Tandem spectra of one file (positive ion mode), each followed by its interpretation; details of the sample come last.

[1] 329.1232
128.1461 (3), 149.0599 (11, C9H9O2+), 157.1418 (2), 167.0704 (100, C9H11O3+), 181.0933 (3), 201.0575 (3), 261.2289 (3), 329.1231 (4, precursor)
Annotation: Ion C15H21O8+, likely [M+H]+ of C15H20O8; structure open.
Structure candidates for C15H20O8 [M+H]+, most likely first: COc1ccc(OC2OC(CO)C(O)C(O)C2O)cc1C(C)=O (0.09); Paeonoside, COc1ccc(C(C)=O)c(OC2OC(CO)C(O)C(O)C2O)c1 (0.05); CC(=O)c1c(C)cc(OC2OC(CO)C(O)C(O)C2O)cc1O (0.04); not listed (0.82)

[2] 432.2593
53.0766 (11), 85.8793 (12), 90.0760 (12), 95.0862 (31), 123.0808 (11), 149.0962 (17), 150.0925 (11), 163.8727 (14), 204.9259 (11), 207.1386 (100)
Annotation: By mass alone: 149.0962 C10H13O+, 123.0808 C8H11O+, 95.0862 C7H11+. Candidate ion formulas, none certain: C21H38NO8+, score 0.48. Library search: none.

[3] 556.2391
85.0289 (3), 91.0549 (8, C7H7+), 103.0547 (14, C8H7+), 105.0338 (4, C7H5O+), 105.0705 (9, C8H9+), 105.0765 (2), 119.0494 (29, C8H7O+), 121.0650 (3), 131.0493 (96, C9H7O+), 133.0287 (5, C8H5O2+), 133.0650 (16, C9H9O+), 137.0599 (76, C8H9O2+), 147.0439 (14, C9H7O2+), 149.0598 (6, C9H9O2+), 151.0754 (22, C9H11O2+), 161.0598 (100, C10H9O2+), 162.0674 (5), 163.0753 (55, C10H11O2+), 165.0549 (4, C9H9O3+), 175.0755 (23, C11H11O2+), 179.0704 (18, C10H11O3+), 187.0754 (21, C12H11O2+), 189.0907 (2), 193.0859 (3), 205.0860 (11, C12H13O3+), 217.0865 (4), 235.0959 (3), 251.1075 (5, C17H15O2+), 279.1015 (9, C18H15O3+), 291.1014 (6, C19H15O3+), 309.1116 (11), 311.1274 (20), 323.1287 (10), 329.1377 (5), 341.1382 (18), 359.1487 (10, C20H23O6+)
Annotation: Tentatively COc1cc(C(OC2OC(CO)C(O)C(O)C2O)C(CO)Oc2ccc(C=CCO)cc2OC)ccc1O or a related isomer (C26H34O12, [M+NH4]+).
Structure candidates for C26H34O12 [M+NH4]+, most likely first: Citrusin A, COc1cc(C=CCO)ccc1OC(CO)C(O)c1ccc(OC2OC(CO)C(O)C(O)C2O)c(OC)c1 (0.30); COc1ccc(C(OC2OC(CO)C(O)C(O)C2O)C(CO)Oc2ccc(C=CCO)cc2OC)cc1O (0.13); COc1cc(C(OC2OC(CO)C(O)C(O)C2O)C(CO)Oc2ccc(C=CCO)cc2OC)ccc1O (0.11); COc1cc(C(O)C(CO)Oc2ccc(C=CCOC3OC(CO)C(O)C(O)C3O)cc2OC)ccc1O (0.07); COc1cc(C(O)C(COC2OC(CO)C(O)C(O)C2O)Oc2ccc(C=CCO)cc2OC)ccc1O (0.07); not listed (0.32)

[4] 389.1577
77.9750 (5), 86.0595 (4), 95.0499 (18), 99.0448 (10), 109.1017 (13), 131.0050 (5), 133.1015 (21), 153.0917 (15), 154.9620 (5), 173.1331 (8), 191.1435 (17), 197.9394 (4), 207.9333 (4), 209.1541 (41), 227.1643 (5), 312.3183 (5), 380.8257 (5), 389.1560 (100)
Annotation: By mass alone: 173.1331 C13H17+, 153.0917 C9H13O2+, 133.1015 C10H13+, 109.1017 C8H13+. No formula scored well. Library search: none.

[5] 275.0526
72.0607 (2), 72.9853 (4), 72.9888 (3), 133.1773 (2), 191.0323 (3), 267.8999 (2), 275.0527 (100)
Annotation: Composition C12H12NaO6+; not identified further. Another ion of the same compound would help confirm this.

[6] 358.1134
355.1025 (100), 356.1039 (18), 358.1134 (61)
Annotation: Composition C15H20NO9+; not identified further. A better scan would help confirm this. Much of the strong signal is not assigned to this ion.

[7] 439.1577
83.0112 (1, C2H4NaO2+), 95.0107 (1, C3H4NaO2+), 96.0185 (1), 113.0216 (1, C3H6NaO3+), 185.0423 (2, C6H10NaO5+), 201.0369 (1, C6H10NaO6+), 202.0604 (2, C10H11NaO3+•), 259.0784 (1, C9H16NaO7+), 439.1581 (100, precursor)
Annotation: Tentatively COc1cc(C=CCO)ccc1OC(CO)COC1OC(CO)C(O)C(O)C1O or a related isomer (C19H28O10, [M+Na]+).
Structure candidates for C19H28O10 [M+Na]+, most likely first: COc1cc(C=CCO)ccc1OC(CO)COC1OC(CO)C(O)C(O)C1O (0.40); not listed (0.60)

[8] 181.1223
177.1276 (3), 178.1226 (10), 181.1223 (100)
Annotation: Composition C11H17O2+; not identified further. A better scan would help confirm this.

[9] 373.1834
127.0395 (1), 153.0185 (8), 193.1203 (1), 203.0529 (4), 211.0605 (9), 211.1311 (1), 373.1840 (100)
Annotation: By mass alone: 127.0395 C6H7O3+. Candidate ion formulas, none certain: C16H30NaO8+, score 0.37. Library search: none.

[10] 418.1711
71.0500 (16, C4H7O+), 85.0291 (3), 123.0444 (81, C7H7O2+), 151.0392 (22, C8H7O3+), 169.0499 (5, C8H9O4+), 175.0755 (4, C11H11O2+), 178.0623 (2), 179.0708 (2), 193.0862 (38, C11H13O3+), 203.0707 (5, C12H11O3+), 221.0811 (81, C12H13O4+), 239.0916 (100, C12H15O5+)
Annotation: Ion C18H28NO10+, likely [M+NH4]+ of C18H24O10; structure open.

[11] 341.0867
179.0341 (100, C9H7O4+)
Annotation: Tentatively Esculin, O=c1ccc2cc(OC3OC(CO)C(O)C(O)C3O)c(O)cc2o1 or a related isomer (C15H16O9, [M+H]+).
Structure candidates for C15H16O9 [M+H]+, most likely first: Esculin, O=c1ccc2cc(OC3OC(CO)C(O)C(O)C3O)c(O)cc2o1 (0.21); Cichoriin, O=c1ccc2cc(O)c(OC3OC(CO)C(O)C(O)C3O)cc2o1 (0.04); not listed (0.75)

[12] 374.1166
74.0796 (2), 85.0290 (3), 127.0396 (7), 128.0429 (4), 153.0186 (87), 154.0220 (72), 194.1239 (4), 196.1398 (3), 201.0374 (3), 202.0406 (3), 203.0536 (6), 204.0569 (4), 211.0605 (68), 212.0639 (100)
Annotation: Losses from the precursor: C6H10O5 to 212.0639. By mass alone: 127.0396 C6H7O3+. No formula scored well. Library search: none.

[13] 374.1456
83.0607 (2), 85.0290 (9, C4H5O2+), 123.1610 (2), 132.8276 (3), 137.8418 (3), 145.0285 (21, C9H5O2+), 149.0589 (3), 167.0703 (8, C9H11O3+), 177.0547 (100, C10H9O3+), 180.0870 (3), 195.0655 (67, C10H11O4+), 203.0531 (6), 207.1951 (3), 333.7059 (2), 335.8342 (3)
Annotation: Tentatively COc1cc(C=CC(=O)O)ccc1OC1OC(CO)C(O)C(O)C1O or a related isomer (C16H20O9, [M+NH4]+). Class: Organooxygen compounds.
Structure candidates for C16H20O9 [M+NH4]+, most likely first: COc1cc(C=CC(=O)O)ccc1OC1OC(CO)C(O)C(O)C1O (0.59); Feruloyl Hexoside, COc1cc(C=CC(=O)OC2OC(CO)C(O)C(O)C2O)ccc1O (0.12); not listed (0.29)

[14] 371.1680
72.0162 (2), 95.0496 (3, C6H7O+), 141.9800 (1), 174.0880 (2), 189.2089 (1), 191.1043 (4, C10H16NaO2+), 203.0530 (5, C6H12NaO6+), 209.1541 (2, C13H21O2+), 371.1680 (100, precursor)
Annotation: Ion C16H28NaO8+, likely [M+Na]+ of C16H28O8; structure open. A better scan would help confirm this.
Structure candidates for C16H28O8 [M+Na]+, most likely first: 10-Hydroxylinalyl oxide 7-glucoside, C=CC1(CO)CCC(C(C)(C)OC2OC(CO)C(O)C(O)C2O)O1 (0.10); CC(=CCC(O)C=CC(C)OC1OC(CO)C(O)C(O)C1O)CO (0.05); C=CC1(C)CCC(OC2OC(CO)C(O)C(O)C2O)(C(C)(C)O)O1 (0.04); not listed (0.81)

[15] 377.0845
63.0898 (1), 83.8672 (1), 129.0386 (1), 185.0424 (7, C6H10NaO5+), 215.0314 (17, C10H8NaO4+), 215.0515 (1), 265.8813 (1), 339.9508 (1), 377.0851 (100, precursor)
Annotation: Ion formula probably C16H18NaO9+.

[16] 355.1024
135.0442 (5, C8H7O2+ (*C=Cc1ccc(O)c(O)c1)), 145.0286 (5, C9H5O2+), 163.0390 (100, C9H7O3+ caffeoyl acylium), 193.0497 (15, C10H9O4+)
Annotation: [M+H]+ of C16H18O9, probably Chlorogenic Acid, O=C(C=Cc1ccc(O)c(O)c1)OC1CC(O)(C(=O)O)CC(O)C1O. Class: Cinnamic acids and derivatives.
Structure candidates for C16H18O9 [M+H]+, most likely first: Chlorogenic Acid, O=C(C=Cc1ccc(O)c(O)c1)OC1CC(O)(C(=O)O)CC(O)C1O (0.85); Cryptochlorogenic acid, O=C(C=Cc1ccc(O)c(O)c1)OC1C(O)CC(O)(C(=O)O)CC1O (0.04); not listed (0.11)
